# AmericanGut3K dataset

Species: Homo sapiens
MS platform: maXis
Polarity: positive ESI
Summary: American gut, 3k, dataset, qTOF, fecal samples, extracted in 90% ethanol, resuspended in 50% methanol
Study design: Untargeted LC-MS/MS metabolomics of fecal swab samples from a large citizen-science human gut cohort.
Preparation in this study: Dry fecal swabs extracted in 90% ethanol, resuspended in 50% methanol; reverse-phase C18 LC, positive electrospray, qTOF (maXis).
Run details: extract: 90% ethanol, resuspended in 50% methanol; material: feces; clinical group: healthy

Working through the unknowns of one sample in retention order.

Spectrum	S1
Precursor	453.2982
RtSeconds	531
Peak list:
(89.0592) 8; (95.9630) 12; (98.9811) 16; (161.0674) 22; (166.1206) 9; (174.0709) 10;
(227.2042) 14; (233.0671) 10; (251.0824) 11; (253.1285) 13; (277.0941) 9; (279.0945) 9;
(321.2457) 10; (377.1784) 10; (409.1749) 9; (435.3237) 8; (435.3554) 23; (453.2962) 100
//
Fragments with one fitting formula: 89.0592 C4H9O2+. Formula: undetermined. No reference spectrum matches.

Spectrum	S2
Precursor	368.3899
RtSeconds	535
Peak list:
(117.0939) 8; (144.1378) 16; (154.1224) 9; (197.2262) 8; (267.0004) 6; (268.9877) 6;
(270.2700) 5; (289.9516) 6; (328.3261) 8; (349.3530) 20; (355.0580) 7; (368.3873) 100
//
Ion formula probably C24H50NO+. This scan alone may not settle the call.

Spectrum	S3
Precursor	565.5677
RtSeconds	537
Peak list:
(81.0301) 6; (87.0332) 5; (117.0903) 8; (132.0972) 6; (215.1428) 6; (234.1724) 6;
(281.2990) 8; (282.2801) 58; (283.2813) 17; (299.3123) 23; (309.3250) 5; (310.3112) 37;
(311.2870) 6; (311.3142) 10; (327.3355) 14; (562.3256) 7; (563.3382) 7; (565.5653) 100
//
[M+H]+ of C36H72N2O2; a weak lead is N-[2-(hexadecanoylamino)ethyl]octadecanamide, CCCCCCCCCCCCCCCCCC(=O)NCCNC(=O)CCCCCCCCCCCCCCC or something close to it. This scan alone may not settle the call.
Peak assignments: 117.0903 = C6H13O2+; 282.2801 = C18H36NO+; 309.3250 = C20H41N2+; 310.3112 = C20H40NO+; 327.3355 = C20H43N2O+; 565.5653 = C36H73N2O2+ (precursor)
Possible structures for C36H72N2O2 [M+H]+ (probability): N-[2-(hexadecanoylamino)ethyl]octadecanamide, CCCCCCCCCCCCCCCCCC(=O)NCCNC(=O)CCCCCCCCCCCCCCC, p=0.69; other, p=0.31

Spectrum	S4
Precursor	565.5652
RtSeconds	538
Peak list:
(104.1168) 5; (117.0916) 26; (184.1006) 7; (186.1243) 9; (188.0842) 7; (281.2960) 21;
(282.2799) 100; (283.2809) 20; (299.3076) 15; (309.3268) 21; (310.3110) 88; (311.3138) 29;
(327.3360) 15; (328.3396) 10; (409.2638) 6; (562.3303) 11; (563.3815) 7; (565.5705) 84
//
Fragments with one fitting formula: 117.0916 C6H13O2+. Ranked ion formulas (unconfirmed): C36H73N2O2+, score 0.24. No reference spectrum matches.

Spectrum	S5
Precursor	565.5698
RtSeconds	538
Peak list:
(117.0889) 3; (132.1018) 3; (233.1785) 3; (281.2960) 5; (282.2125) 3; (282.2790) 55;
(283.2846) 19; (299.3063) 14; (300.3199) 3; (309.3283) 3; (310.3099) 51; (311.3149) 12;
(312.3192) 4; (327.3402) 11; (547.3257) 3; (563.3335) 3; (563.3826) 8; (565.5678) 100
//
[M+H]+ of C36H72N2O2; a weak lead is N-[2-(hexadecanoylamino)ethyl]octadecanamide, CCCCCCCCCCCCCCCCCC(=O)NCCNC(=O)CCCCCCCCCCCCCCC or something close to it. This scan alone may not settle the call.
Peak assignments: 132.1018 = C6H14NO2+; 281.2960 = C18H37N2+; 282.2790 = C18H36NO+; 299.3063 = C18H39N2O+; 310.3099 = C20H40NO+; 565.5678 = C36H73N2O2+ (precursor)
Possible structures for C36H72N2O2 [M+H]+ (probability): N-[2-(hexadecanoylamino)ethyl]octadecanamide, CCCCCCCCCCCCCCCCCC(=O)NCCNC(=O)CCCCCCCCCCCCCCC, p=0.69; other, p=0.31

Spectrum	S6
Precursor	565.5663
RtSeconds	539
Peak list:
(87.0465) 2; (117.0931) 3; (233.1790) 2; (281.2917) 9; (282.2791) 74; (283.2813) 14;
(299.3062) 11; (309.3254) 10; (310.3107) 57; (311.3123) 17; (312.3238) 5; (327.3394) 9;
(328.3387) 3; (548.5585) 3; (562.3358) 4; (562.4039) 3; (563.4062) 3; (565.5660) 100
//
Likely N-[2-(hexadecanoylamino)ethyl]octadecanamide, CCCCCCCCCCCCCCCCCC(=O)NCCNC(=O)CCCCCCCCCCCCCCC or a close isomer (C36H72N2O2, [M+H]+). Likely class: Fatty Acyls. This scan alone may not settle the call.
Peak assignments: 282.2791 = C18H36NO+; 299.3062 = C18H39N2O+; 309.3254 = C20H41N2+; 310.3107 = C20H40NO+; 312.3238 = C20H42NO+; 565.5660 = C36H73N2O2+ (precursor)
Possible structures for C36H72N2O2 [M+H]+ (probability): N-[2-(hexadecanoylamino)ethyl]octadecanamide, CCCCCCCCCCCCCCCCCC(=O)NCCNC(=O)CCCCCCCCCCCCCCC, p=0.73; other, p=0.27

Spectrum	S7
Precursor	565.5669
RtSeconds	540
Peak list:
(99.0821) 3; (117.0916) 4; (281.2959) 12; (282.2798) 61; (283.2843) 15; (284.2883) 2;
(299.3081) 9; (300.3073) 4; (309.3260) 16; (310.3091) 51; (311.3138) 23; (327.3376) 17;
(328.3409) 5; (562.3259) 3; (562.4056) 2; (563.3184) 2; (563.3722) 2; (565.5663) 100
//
Likely N-[2-(hexadecanoylamino)ethyl]octadecanamide, CCCCCCCCCCCCCCCCCC(=O)NCCNC(=O)CCCCCCCCCCCCCCC or a close isomer (C36H72N2O2, [M+H]+).
Peak assignments: 117.0916 = C6H13O2+; 281.2959 = C18H37N2+; 282.2798 = C18H36NO+; 309.3260 = C20H41N2+; 310.3091 = C20H40NO+; 327.3376 = C20H43N2O+; 565.5663 = C36H73N2O2+ (precursor)
Possible structures for C36H72N2O2 [M+H]+ (probability): N-[2-(hexadecanoylamino)ethyl]octadecanamide, CCCCCCCCCCCCCCCCCC(=O)NCCNC(=O)CCCCCCCCCCCCCCC, p=0.72; other, p=0.28

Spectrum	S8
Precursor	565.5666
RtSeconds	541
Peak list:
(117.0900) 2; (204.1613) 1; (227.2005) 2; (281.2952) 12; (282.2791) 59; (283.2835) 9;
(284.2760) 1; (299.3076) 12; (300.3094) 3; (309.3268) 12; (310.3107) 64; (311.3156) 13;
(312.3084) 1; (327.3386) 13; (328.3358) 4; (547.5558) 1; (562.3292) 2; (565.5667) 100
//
Likely N-[2-(hexadecanoylamino)ethyl]octadecanamide, CCCCCCCCCCCCCCCCCC(=O)NCCNC(=O)CCCCCCCCCCCCCCC or a close isomer (C36H72N2O2, [M+H]+). Likely class: Fatty Acyls.
Peak assignments: 281.2952 = C18H37N2+; 282.2791 = C18H36NO+; 309.3268 = C20H41N2+; 310.3107 = C20H40NO+; 565.5667 = C36H73N2O2+ (precursor)
Possible structures for C36H72N2O2 [M+H]+ (probability): N-[2-(hexadecanoylamino)ethyl]octadecanamide, CCCCCCCCCCCCCCCCCC(=O)NCCNC(=O)CCCCCCCCCCCCCCC, p=0.73; other, p=0.27
